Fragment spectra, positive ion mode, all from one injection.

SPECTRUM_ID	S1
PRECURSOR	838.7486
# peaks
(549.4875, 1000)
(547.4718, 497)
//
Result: Likely formula C51H96O7 ([M+NH4]+, ion C51H100NO7+). Likely class: Glycerolipids.
Peak assignments: 549.4875 C35H65O4+

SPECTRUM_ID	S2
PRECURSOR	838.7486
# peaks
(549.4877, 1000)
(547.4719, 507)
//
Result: Likely formula C51H96O7 ([M+NH4]+, ion C51H100NO7+). Likely class: Glycerolipids.
Peak assignments: 549.4877 C35H65O4+

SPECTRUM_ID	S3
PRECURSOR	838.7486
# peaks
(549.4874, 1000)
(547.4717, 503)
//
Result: Likely formula C51H96O7 ([M+NH4]+, ion C51H100NO7+). Likely class: Glycerolipids.
Peak assignments: 549.4874 C35H65O4+

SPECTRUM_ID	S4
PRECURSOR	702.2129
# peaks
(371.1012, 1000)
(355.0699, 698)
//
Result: Likely siloxane background ion. A better scan would help confirm this.

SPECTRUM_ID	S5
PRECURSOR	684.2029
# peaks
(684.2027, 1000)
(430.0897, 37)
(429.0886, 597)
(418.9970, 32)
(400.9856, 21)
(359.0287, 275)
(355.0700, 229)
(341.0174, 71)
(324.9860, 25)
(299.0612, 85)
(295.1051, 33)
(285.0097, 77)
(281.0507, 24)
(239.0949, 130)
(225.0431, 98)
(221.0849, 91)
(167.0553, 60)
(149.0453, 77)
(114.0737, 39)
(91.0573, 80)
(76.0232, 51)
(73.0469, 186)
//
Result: Likely siloxane background ion.

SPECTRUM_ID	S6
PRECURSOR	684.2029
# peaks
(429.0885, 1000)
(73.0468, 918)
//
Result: Likely siloxane background ion. A better scan would help confirm this.

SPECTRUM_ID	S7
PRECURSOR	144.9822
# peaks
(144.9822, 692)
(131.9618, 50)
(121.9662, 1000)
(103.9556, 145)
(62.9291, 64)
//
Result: Likely inorganic or metal-containing ion.

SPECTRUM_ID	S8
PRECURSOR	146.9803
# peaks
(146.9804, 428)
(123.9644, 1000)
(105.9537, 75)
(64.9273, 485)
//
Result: Likely inorganic or metal-containing ion.

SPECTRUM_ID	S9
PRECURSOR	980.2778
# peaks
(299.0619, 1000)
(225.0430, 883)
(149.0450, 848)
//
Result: Likely siloxane background ion.

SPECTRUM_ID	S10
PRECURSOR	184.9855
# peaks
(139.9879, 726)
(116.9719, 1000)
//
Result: Likely inorganic or metal-containing ion. A better scan would help confirm this.

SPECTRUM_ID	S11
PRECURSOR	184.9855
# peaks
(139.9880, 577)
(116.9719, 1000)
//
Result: Likely inorganic or metal-containing ion. A better scan would help confirm this.

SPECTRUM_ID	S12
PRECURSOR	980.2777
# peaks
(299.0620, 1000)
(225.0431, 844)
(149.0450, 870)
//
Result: Likely siloxane background ion.

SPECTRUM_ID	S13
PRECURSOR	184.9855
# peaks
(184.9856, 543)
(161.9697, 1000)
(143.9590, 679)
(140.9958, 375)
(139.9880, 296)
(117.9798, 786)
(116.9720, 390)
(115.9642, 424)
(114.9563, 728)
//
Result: Likely inorganic or metal-containing ion.

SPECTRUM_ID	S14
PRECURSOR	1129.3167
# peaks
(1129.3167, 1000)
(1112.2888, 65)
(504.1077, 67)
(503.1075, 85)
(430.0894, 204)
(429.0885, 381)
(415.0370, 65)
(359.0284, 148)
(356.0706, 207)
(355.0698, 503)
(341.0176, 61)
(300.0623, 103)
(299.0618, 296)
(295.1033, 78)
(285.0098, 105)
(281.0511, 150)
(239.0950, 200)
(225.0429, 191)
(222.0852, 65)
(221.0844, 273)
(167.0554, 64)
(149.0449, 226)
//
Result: Neutral losses: NH3 to 1112.2888. By mass alone: 149.0449 C5H9O5+.

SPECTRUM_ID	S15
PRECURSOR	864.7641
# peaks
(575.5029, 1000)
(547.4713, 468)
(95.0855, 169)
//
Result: Likely formula C53H98O7 ([M+NH4]+, ion C53H102NO7+). Likely class: Glycerolipids.
Peak assignments: 95.0855 C7H11+ | 547.4713 C35H63O4+ | 575.5029 C37H67O4+

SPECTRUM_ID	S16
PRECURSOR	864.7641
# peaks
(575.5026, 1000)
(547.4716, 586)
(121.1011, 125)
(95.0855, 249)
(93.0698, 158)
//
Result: Likely formula C53H98O7 ([M+NH4]+, ion C53H102NO7+). Likely class: Glycerolipids.
Peak assignments: 93.0698 C7H9+ | 95.0855 C7H11+ | 121.1011 C9H13+ | 547.4716 C35H63O4+ | 575.5026 C37H67O4+

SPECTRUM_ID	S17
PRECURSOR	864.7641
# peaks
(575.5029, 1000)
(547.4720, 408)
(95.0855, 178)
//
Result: Likely formula C53H98O7 ([M+NH4]+, ion C53H102NO7+). Likely class: Glycerolipids.
Peak assignments: 95.0855 C7H11+ | 547.4720 C35H63O4+ | 575.5029 C37H67O4+

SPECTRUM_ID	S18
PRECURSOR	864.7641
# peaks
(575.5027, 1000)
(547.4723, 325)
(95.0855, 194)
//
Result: Likely formula C53H98O7 ([M+NH4]+, ion C53H102NO7+). Likely class: Glycerolipids.
Peak assignments: 95.0855 C7H11+ | 547.4723 C35H63O4+ | 575.5027 C37H67O4+

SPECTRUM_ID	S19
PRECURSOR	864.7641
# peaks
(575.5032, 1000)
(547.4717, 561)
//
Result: Likely formula C53H98O7 ([M+NH4]+, ion C53H102NO7+). Likely class: Glycerolipids.
Peak assignments: 547.4717 C35H63O4+ | 575.5032 C37H67O4+

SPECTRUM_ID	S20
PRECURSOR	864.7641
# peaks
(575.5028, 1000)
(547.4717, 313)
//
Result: Likely formula C53H98O7 ([M+NH4]+, ion C53H102NO7+). Likely class: Glycerolipids.
Peak assignments: 547.4717 C35H63O4+ | 575.5028 C37H67O4+

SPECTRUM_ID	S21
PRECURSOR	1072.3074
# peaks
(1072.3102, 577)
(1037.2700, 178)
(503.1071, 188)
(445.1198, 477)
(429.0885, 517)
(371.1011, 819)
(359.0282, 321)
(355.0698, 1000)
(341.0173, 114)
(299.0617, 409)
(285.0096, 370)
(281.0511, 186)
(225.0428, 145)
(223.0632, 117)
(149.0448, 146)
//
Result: Neutral losses: H2O + NH3 to 1037.2700. By mass alone: 149.0448 C5H9O5+.

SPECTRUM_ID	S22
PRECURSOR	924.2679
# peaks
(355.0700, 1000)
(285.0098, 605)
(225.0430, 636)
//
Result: Likely siloxane background ion. A better scan would help confirm this.
